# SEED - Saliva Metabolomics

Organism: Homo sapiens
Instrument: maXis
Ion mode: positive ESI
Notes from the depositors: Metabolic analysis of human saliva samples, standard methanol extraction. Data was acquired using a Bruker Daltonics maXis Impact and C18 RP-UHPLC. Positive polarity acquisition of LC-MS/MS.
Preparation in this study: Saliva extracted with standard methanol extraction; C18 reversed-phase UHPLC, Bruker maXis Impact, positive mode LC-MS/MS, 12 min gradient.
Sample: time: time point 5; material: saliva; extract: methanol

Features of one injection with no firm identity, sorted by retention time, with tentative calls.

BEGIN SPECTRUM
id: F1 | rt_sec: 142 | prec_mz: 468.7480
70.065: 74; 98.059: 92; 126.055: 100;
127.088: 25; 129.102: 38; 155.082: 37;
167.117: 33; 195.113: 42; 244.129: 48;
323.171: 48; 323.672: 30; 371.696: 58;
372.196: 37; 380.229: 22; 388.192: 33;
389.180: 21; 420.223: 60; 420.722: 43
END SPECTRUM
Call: Small ions: 155.082 C7H11N2O2+, 70.065 C4H8N+. Possible markers: 70.065 (proline immonium).

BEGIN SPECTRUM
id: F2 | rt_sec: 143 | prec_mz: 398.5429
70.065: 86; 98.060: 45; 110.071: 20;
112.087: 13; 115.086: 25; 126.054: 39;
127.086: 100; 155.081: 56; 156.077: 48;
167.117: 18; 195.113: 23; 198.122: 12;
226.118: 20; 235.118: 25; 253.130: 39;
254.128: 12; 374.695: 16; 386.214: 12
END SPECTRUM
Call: Small ions: 156.077 C6H10N3O2+, 115.086 C5H11N2O+, 112.087 C5H10N3+, 110.071 C5H8N3+, 70.065 C4H8N+. Possible markers: 110.071 (histidine immonium), 70.065 (proline immonium).

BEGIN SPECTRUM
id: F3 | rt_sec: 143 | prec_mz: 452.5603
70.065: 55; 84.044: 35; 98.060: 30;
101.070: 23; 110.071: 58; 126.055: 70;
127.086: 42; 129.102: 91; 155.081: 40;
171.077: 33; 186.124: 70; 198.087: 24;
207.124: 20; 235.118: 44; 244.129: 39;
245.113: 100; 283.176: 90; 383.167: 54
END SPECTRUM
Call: Small ions: 171.077 C7H11N2O3+, 84.044 C4H6NO+, 70.065 C4H8N+. Possible markers: 84.044 (glutamate or glutamine fragment), 70.065 (proline immonium).

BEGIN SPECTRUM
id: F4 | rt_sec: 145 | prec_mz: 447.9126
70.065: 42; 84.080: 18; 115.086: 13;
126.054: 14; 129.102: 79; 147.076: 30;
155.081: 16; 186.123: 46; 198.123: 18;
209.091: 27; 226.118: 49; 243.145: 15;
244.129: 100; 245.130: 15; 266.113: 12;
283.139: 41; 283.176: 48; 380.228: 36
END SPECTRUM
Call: Small ions: 147.076 C5H11N2O3+, 84.080 C5H10N+, 70.065 C4H8N+. Possible markers: 84.080 (lysine or pipecolate immonium), 70.065 (proline immonium).

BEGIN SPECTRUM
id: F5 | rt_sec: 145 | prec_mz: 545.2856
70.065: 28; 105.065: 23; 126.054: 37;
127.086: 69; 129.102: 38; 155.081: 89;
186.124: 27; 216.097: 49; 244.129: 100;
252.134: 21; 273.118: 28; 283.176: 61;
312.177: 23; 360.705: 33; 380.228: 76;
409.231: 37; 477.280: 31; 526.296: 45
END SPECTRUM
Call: Small ions: 105.065 C3H9N2O2+, 70.065 C4H8N+. Possible markers: 70.065 (proline immonium).

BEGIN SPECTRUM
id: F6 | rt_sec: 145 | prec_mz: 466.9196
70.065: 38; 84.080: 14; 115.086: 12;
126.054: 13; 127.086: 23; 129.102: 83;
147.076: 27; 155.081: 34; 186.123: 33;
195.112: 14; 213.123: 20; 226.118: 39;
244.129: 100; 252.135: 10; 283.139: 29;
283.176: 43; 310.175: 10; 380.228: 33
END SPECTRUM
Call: Small ions: 84.080 C5H10N+, 70.065 C4H8N+. Possible markers: 70.065 (proline immonium).

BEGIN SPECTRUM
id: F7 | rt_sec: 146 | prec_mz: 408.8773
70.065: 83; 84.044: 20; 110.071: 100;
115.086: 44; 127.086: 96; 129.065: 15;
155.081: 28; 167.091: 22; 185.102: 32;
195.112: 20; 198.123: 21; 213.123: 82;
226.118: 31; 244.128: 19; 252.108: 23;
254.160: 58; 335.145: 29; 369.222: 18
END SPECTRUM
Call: Small ions: 129.065 C5H9N2O2+, 84.044 C4H6NO+, 70.065 C4H8N+. Possible markers: 84.044 (glutamate or glutamine fragment), 70.065 (proline immonium).

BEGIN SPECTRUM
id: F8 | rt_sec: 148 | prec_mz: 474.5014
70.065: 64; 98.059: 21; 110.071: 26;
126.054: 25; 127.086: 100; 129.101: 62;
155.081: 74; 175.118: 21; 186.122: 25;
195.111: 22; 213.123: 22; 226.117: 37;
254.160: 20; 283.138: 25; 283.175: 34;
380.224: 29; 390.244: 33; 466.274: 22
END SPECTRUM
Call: Small ions: 110.071 C5H8N3+, 70.065 C4H8N+. Possible markers: 110.071 (histidine immonium), 70.065 (proline immonium).

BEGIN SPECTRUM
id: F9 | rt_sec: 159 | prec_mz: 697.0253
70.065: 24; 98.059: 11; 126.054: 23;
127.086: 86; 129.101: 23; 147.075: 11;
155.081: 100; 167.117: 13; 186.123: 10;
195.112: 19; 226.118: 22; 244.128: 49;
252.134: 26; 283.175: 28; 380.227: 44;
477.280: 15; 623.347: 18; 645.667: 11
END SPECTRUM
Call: Small ions: 70.065 C4H8N+. Possible markers: 70.065 (proline immonium).

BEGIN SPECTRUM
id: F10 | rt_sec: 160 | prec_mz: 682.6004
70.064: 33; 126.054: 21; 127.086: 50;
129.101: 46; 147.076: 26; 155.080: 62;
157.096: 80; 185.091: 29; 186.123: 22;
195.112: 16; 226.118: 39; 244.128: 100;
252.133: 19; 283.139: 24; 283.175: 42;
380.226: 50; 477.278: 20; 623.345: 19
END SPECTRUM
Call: Unassigned.

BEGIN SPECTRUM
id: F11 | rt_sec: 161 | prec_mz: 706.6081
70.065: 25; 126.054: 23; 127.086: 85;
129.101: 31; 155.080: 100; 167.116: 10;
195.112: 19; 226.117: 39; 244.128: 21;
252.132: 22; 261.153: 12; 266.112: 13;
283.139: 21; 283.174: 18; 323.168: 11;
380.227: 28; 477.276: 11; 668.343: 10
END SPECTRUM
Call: Small ions: 70.065 C4H8N+. Possible markers: 70.065 (proline immonium).

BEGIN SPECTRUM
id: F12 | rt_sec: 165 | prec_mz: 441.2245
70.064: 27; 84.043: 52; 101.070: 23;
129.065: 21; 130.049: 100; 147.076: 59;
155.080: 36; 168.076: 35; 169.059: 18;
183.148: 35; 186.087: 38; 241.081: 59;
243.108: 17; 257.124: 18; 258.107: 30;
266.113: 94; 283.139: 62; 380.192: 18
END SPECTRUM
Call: Small ions: 147.076 C5H11N2O3+.

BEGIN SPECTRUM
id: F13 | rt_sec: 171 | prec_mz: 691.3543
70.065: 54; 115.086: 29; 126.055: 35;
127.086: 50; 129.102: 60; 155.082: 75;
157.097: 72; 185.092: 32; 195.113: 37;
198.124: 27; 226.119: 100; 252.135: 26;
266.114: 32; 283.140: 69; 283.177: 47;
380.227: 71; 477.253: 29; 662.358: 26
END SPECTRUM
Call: Small ions: 155.082 C7H11N2O2+, 129.102 C6H13N2O+, 126.055 C6H8NO2+, 115.086 C5H11N2O+, 70.065 C4H8N+. Possible markers: 70.065 (proline immonium).

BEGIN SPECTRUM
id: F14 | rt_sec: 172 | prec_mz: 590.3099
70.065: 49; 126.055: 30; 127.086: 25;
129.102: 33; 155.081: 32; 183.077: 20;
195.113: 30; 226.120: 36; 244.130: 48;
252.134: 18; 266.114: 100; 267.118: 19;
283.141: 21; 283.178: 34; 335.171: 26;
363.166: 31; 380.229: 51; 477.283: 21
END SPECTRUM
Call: Small ions: 129.102 C6H13N2O+, 126.055 C6H8NO2+, 70.065 C4H8N+. Possible markers: 70.065 (proline immonium).

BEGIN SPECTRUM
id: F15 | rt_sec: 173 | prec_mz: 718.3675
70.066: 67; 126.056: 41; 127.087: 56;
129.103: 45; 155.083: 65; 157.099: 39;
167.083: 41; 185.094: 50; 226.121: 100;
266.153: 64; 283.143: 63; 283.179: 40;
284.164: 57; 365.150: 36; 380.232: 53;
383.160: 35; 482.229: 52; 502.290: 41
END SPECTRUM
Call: Small ions: 127.087 C6H11N2O+, 126.056 C6H8NO2+, 70.066 C4H8N+. Possible markers: 70.066 (proline immonium).

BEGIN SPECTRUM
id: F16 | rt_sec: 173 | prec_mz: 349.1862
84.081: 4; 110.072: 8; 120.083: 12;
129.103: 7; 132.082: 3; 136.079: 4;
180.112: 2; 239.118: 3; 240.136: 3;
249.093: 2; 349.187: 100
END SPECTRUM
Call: Small ions: 110.072 C5H8N3+, 84.081 C5H10N+. Possible markers: 110.072 (histidine immonium), 84.081 (lysine or pipecolate immonium).

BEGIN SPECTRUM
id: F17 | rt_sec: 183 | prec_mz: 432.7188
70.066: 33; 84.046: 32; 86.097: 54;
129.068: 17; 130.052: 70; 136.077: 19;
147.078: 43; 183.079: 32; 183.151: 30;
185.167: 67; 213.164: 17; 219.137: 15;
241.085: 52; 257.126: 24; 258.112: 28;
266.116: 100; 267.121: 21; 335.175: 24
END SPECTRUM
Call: Small ions: 86.097 C5H12N+. Possible markers: 86.097 (leucine or isoleucine immonium).

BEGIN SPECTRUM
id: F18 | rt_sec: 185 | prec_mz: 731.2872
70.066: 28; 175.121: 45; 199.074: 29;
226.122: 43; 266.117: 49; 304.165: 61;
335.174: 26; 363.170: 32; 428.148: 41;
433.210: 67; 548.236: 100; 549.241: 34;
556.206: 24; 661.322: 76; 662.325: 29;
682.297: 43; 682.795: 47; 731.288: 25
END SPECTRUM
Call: Small ions: 70.066 C4H8N+. Possible markers: 70.066 (proline immonium).

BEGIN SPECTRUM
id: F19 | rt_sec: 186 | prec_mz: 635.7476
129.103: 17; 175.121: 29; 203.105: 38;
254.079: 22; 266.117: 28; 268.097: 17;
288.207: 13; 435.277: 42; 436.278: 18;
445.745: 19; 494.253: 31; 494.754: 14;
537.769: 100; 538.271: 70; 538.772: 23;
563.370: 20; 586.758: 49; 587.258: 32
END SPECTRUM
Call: Mass differences fit H3PO4 to 537.769. Small ions: 129.103 C6H13N2O+.

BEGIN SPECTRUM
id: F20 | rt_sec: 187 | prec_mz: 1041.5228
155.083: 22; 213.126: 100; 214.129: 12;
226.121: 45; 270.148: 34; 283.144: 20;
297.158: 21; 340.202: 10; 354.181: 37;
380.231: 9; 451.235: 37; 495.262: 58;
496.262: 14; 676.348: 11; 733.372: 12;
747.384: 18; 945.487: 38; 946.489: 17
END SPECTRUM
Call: No annotation.

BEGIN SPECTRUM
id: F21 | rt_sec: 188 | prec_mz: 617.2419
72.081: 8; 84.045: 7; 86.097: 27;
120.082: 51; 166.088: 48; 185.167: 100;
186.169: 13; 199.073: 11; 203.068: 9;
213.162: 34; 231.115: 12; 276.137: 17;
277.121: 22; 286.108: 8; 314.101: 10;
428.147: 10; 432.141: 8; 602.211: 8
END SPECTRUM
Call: Small ions: 120.082 C8H10N+, 86.097 C5H12N+, 72.081 C4H10N+. Possible markers: 120.082 (phenylalanine immonium), 86.097 (leucine or isoleucine immonium).

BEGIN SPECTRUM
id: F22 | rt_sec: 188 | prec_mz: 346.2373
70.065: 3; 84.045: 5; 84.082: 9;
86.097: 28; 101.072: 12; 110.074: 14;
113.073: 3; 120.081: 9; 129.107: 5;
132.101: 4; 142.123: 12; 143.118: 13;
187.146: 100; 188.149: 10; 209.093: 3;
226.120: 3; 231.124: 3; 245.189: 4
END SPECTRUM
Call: Small ions: 143.118 C7H15N2O+, 142.123 C8H16NO+, 120.081 C8H10N+, 101.072 C4H9N2O+, 86.097 C5H12N+. Possible markers: 86.097 (leucine or isoleucine immonium).

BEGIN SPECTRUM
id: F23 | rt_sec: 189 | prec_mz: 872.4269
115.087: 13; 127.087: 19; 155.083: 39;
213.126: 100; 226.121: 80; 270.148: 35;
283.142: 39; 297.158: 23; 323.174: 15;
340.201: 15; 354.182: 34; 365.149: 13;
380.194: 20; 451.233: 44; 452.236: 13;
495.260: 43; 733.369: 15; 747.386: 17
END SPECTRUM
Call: Small ions: 127.087 C6H11N2O+, 115.087 C5H11N2O+.

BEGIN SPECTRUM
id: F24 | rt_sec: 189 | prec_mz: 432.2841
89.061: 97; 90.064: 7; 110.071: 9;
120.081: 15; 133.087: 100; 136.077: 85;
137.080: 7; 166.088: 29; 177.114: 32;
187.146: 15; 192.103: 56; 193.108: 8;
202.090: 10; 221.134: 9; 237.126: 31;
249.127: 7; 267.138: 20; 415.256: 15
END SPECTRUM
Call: Small ions: 120.081 C8H10N+, 110.071 C5H8N3+, 89.061 C4H9O2+. Possible markers: 89.061 (polyethylene glycol unit).

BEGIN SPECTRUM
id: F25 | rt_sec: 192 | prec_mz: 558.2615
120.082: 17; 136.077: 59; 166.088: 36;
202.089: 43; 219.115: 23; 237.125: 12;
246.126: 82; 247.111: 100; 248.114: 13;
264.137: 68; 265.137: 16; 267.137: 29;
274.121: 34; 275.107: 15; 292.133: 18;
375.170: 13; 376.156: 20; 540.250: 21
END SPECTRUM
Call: Mass differences fit H2O to 540.250.
